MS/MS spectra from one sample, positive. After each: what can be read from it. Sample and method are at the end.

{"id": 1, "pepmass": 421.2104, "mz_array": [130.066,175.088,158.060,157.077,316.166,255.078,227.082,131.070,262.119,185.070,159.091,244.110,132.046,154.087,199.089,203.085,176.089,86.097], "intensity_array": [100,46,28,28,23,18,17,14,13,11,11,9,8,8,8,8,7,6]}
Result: Low-mass fragments fit 130.066 C9H8N+, 86.097 C5H12N+. Possible markers: 130.066 (indole methylene). RT 3.8 min.

{"id": 2, "pepmass": 313.2375, "mz_array": [85.029,123.082,109.103,153.129,97.065,135.118,95.084,255.159,107.087,79.055,149.061,121.103,93.071,145.101,181.083,109.065,125.095,277.219], "intensity_array": [100,29,25,24,19,16,16,15,13,13,12,11,11,11,11,10,10,10], "ann": ["C4H5O2+","","C8H13+","C10H17O+","C6H9O+","C10H15+","C7H11+","C14H23O4+ (C4H10 lost)","C8H11+","C6H7+","C9H9O2+","C9H13+","C7H9+","C11H13+","","C7H9O+","","C18H29O2+ (2 H2O lost)"]}
Result: Ion formula probably C18H33O4+. RT 4.9 min.

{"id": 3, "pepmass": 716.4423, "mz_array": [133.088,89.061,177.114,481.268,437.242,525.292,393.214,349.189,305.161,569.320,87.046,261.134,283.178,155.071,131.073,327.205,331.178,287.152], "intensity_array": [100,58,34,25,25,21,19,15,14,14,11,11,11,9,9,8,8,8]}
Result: Low-mass fragments fit 89.061 C4H9O2+. Possible markers: 89.061 (polyethylene glycol unit). RT 4.5 min.

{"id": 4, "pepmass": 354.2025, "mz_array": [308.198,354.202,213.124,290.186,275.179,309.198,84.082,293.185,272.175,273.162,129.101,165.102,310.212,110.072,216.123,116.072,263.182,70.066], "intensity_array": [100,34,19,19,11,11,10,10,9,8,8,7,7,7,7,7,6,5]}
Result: Losses from the precursor: CH2O2 to 308.198, CH2O2 + H2O to 290.186. Ranked ion formulas (unconfirmed): C17H28N3O5+ (82% of fragment height). The first would be C17H27N3O5 as [M+H]+. If C17H28N3O5+: peaks explained: 310.212 C16H28N3O3+, 308.198 C16H26N3O3+, 293.185 C16H25N2O3+, 290.186 C16H24N3O2+, 273.162 C16H21N2O2+, 272.175 C16H22N3O+, 216.123 C10H18NO4+, 213.124 C10H17N2O3+, 165.102 C9H13N2O+, 116.072 C5H10NO2+, 110.072 C5H8N3+, 84.082 C5H10N+, 70.066 C4H8N+. RT 3.0 min.

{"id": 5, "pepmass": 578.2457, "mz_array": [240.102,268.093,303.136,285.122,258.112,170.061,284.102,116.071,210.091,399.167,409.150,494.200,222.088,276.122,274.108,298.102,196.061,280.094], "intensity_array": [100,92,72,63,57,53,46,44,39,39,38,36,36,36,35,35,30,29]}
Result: Low-mass fragments fit 116.071 C5H10NO2+. RT 3.1 min.

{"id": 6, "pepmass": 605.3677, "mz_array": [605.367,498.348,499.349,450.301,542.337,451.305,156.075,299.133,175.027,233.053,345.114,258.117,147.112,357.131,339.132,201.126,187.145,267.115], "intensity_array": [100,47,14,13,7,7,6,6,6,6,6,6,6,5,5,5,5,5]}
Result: Low-mass fragments fit 147.112 C6H15N2O2+. RT 3.6 min.

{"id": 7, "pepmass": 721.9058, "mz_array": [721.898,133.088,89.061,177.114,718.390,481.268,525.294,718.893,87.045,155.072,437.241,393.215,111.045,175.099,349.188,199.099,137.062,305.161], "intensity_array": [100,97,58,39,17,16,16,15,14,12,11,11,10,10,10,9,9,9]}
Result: Low-mass fragments fit 111.045 C6H7O2+, 89.061 C4H9O2+, 87.045 C4H7O2+. Possible markers: 89.061 (polyethylene glycol unit). RT 4.5 min.

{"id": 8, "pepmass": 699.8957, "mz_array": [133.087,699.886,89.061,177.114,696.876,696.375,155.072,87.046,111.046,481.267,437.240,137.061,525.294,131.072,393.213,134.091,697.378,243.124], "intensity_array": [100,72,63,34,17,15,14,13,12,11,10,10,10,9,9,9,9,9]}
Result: Low-mass fragments fit 111.046 C6H7O2+, 89.061 C4H9O2+, 87.046 C4H7O2+. Possible markers: 89.061 (polyethylene glycol unit). RT 4.5 min.

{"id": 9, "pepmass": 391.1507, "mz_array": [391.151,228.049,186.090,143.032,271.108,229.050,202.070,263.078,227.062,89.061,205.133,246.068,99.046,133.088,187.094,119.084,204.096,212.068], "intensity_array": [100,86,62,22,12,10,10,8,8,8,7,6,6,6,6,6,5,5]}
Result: Low-mass fragments fit 99.046 C5H7O2+, 89.061 C4H9O2+. RT 4.0 min.

{"id": 10, "pepmass": 508.3622, "mz_array": [454.331,100.076,337.251,455.332,213.162,200.129,118.087,319.241,505.260,227.143,209.078,209.132,261.112,472.342,433.241,121.100,241.194,93.073], "intensity_array": [100,68,46,38,28,26,24,21,19,14,13,13,13,12,12,12,11,10], "ann": ["C29H44NO3+ (3 H2O lost)","C5H10NO+","","","","C10H18NO3+","C5H12NO2+","","","C16H19O+","","C16H17+","C15H17O4+","C29H46NO4+ (2 H2O lost)","","C9H13+","C18H25+",""]}
Result: [M+H]+ of C29H49NO6; probably Val-CA, CC(C)C(NC(=O)CCC(C)C1CCC2C3C(O)CC4CC(O)CCC4(C)C3CC(O)C12C)C(=O)O or a near isomer. Likely class: Steroids and steroid derivatives. RT 4.9 min.

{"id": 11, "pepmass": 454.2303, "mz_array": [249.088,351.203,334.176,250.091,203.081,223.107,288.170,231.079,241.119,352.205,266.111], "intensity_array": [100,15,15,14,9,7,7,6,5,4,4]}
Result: No confident match or formula. RT 3.2 min.

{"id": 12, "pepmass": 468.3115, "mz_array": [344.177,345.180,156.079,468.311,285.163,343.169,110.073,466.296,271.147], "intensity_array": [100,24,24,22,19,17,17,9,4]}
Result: Ion formula probably C24H42N3O6+. This scan alone may not settle the call. Some main peaks are unassigned, so the spectrum may be mixed. RT 4.4 min.

{"id": 13, "pepmass": 1107.5699, "mz_array": [439.362,421.352,440.366,163.062,422.354,457.373,141.020,423.366,597.386,381.320,571.404,145.051,615.397,403.340,159.031,409.351,321.085,458.378], "intensity_array": [100,68,29,25,22,18,14,11,10,10,9,9,8,8,7,6,6,6], "ann": ["C30H47O2+","C23H49O6+","","C6H11O5+","","C30H49O3+","C6H5O4+","C30H47O+","","C27H41O+","","C6H9O4+","C29H59O13+","","C6H7O5+","C29H45O+","C12H17O10+",""]}
Result: [M+H]+ of C53H86O24; a weak lead is Soyasaponin A2, CC1(C)CC2C3=CCC4C5(C)CCC(OC6OC(C(=O)O)C(O)C(O)C6OC6OC(CO)C(O)C(O)C6O)C(C)(CO)C5CCC4(C)C3(C)CCC2(C)C(OC2OCC(O)C(OC3OC(CO)C(O)C(O)C3O)C2O)C1O or something close to it. This scan alone may not settle the call. RT 4.6 min.
Candidates for C53H86O24 [M+H]+, with the chance of each: Soyasaponin A2, CC1(C)CC2C3=CCC4C5(C)CCC(OC6OC(C(=O)O)C(O)C(O)C6OC6OC(CO)C(O)C(O)C6O)C(C)(CO)C5CCC4(C)C3(C)CCC2(C)C(OC2OCC(O)C(OC3OC(CO)C(O)C(O)C3O)C2O)C1O, p=0.52 | CC1(C)CC2C3=CCC4C5(C)CCC(OC6OC(C(=O)O)C(O)C(O)C6OC6OC(CO)C(O)C(O)C6O)C(C)(CO)C5CCC4(C)C3(C)CCC2(C)C(OC2OCC(O)C(O)C2OC2OC(CO)C(O)C(O)C2O)C1O, p=0.13 | CC1(C)CC2C3=CCC4C5(C)CCC(OC6OC(C(=O)O)C(O)C(O)C6OC6OC(CO)C(O)C(O)C6OC6OC(CO)C(O)C(O)C6O)C(C)(CO)C5CCC4(C)C3(C)CCC2(C)C(OC2OCC(O)C(O)C2O)C1O, p=0.09 | none of these, p=0.26

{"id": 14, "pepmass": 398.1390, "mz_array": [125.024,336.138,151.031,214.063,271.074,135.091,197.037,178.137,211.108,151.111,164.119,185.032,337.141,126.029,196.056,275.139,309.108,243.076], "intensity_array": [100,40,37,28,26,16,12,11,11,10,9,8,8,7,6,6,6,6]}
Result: Ranked ion formulas (unconfirmed): C17H24N3O6S+ (100% of fragment height). RT 1.7 min.

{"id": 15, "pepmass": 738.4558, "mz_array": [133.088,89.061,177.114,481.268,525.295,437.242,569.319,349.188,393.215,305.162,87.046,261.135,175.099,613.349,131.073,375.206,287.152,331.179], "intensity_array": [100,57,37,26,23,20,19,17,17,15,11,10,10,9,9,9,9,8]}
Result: Low-mass fragments fit 89.061 C4H9O2+, 87.046 C4H7O2+. Possible markers: 89.061 (polyethylene glycol unit). RT 4.6 min.

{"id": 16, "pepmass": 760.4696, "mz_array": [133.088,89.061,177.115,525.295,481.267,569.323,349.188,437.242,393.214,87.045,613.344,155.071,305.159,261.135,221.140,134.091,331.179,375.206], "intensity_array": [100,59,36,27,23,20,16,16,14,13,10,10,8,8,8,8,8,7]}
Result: Low-mass fragments fit 89.061 C4H9O2+, 87.045 C4H7O2+. Possible markers: 89.061 (polyethylene glycol unit). RT 4.6 min.

{"id": 17, "pepmass": 456.2147, "mz_array": [315.134,269.130,435.221,453.230,254.118,298.110,119.073,316.140,270.129,454.236,383.197,252.101,428.219,116.071,120.081,436.222,256.095,393.178], "intensity_array": [100,75,61,58,38,28,25,22,22,20,19,17,15,14,13,13,13,9], "ann": ["C17H19N2O4+","C16H17N2O2+","","","C16H16NO2+","C17H16NO4+","","","","","C22H27N2O4+ (C2H3NO2 lost)","","C23H30N3O5+ (CO lost)","C5H10NO2+","C8H10N+","","",""]}
Result: [M+H]+ of C24H29N3O6; a weak lead is Renieramide, CC(C)CC1NC(=O)C(N)Cc2ccc(O)c(c2)Oc2ccc(cc2)CC(C(=O)O)NC1=O or something close to it. Likely class: Carboxylic acids and derivatives. RT 3.3 min.
Candidates for C24H29N3O6 [M+H]+, with the chance of each: Renieramide, CC(C)CC1NC(=O)C(N)Cc2ccc(O)c(c2)Oc2ccc(cc2)CC(C(=O)O)NC1=O, p=0.34 | CCC(C)C1NC(=O)C(N)Cc2ccc(O)c(c2)Oc2ccc(cc2)CC(C(=O)O)NC1=O (in silico), p=0.07 | none of these, p=0.59

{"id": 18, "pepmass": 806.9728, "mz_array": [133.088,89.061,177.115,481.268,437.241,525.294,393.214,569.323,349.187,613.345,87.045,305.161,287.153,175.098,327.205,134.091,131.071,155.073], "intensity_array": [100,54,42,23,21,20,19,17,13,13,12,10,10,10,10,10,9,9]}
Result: Low-mass fragments fit 89.061 C4H9O2+, 87.045 C4H7O2+. Possible markers: 89.061 (polyethylene glycol unit). RT 4.6 min.

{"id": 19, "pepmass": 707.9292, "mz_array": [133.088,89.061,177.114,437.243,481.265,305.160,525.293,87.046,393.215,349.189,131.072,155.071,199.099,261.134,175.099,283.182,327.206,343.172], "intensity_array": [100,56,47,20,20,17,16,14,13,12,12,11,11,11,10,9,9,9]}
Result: Low-mass fragments fit 89.061 C4H9O2+, 87.046 C4H7O2+. Possible markers: 89.061 (polyethylene glycol unit). RT 4.5 min.

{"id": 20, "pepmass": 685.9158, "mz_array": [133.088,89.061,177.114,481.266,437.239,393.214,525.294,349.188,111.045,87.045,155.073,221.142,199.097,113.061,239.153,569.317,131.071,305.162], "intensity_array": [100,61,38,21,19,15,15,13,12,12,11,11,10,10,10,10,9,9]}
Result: Low-mass fragments fit 113.061 C6H9O2+, 89.061 C4H9O2+, 87.045 C4H7O2+. Possible markers: 89.061 (polyethylene glycol unit). RT 4.5 min.

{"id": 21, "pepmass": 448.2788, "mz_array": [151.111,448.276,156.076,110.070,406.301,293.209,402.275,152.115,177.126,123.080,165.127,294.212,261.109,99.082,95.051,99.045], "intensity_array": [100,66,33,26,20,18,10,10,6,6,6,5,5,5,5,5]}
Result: Ranked ion formulas (unconfirmed): C24H38N3O5+ (82% of fragment height). RT 5.0 min.

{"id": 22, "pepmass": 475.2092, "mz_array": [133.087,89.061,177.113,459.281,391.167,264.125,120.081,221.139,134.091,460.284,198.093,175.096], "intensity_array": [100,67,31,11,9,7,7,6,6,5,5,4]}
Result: Low-mass fragments fit 120.081 C8H10N+, 89.061 C4H9O2+. Possible markers: 89.061 (polyethylene glycol unit). Ranked ion formulas (unconfirmed): C24H31N2O8+ (81% of fragment height). RT 3.6 min.

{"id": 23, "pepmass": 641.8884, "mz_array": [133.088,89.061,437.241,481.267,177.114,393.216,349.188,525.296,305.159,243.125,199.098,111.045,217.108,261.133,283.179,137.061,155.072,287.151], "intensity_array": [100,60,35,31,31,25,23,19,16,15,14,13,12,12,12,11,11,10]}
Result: Low-mass fragments fit 111.045 C6H7O2+, 89.061 C4H9O2+. Possible markers: 89.061 (polyethylene glycol unit). RT 4.4 min.

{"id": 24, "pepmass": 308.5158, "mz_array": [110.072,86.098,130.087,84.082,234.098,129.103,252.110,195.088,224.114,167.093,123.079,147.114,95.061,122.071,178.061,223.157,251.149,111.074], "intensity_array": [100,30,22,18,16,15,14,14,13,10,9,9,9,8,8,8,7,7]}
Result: Low-mass fragments fit 95.061 C5H7N2+, 86.098 C5H12N+, 84.082 C5H10N+. Possible markers: 86.098 (leucine or isoleucine immonium), 84.082 (lysine or pipecolate immonium). RT 3.2 min.

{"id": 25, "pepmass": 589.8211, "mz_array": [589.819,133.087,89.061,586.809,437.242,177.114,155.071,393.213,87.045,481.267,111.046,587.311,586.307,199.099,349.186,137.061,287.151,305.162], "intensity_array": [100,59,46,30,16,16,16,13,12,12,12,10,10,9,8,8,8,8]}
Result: Low-mass fragments fit 111.046 C6H7O2+, 89.061 C4H9O2+, 87.045 C4H7O2+. Possible markers: 89.061 (polyethylene glycol unit). RT 4.3 min.

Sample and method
Organism or sample type: Homo sapiens
MS platform: maXis
Run details: extract: 90% ethanol, resuspended in 50% methanol; material: feces (swab extract); method: C18 RP-UHPLC, positive ESI, Bruker maXis Impact HD
Title: feeding study
MassIVE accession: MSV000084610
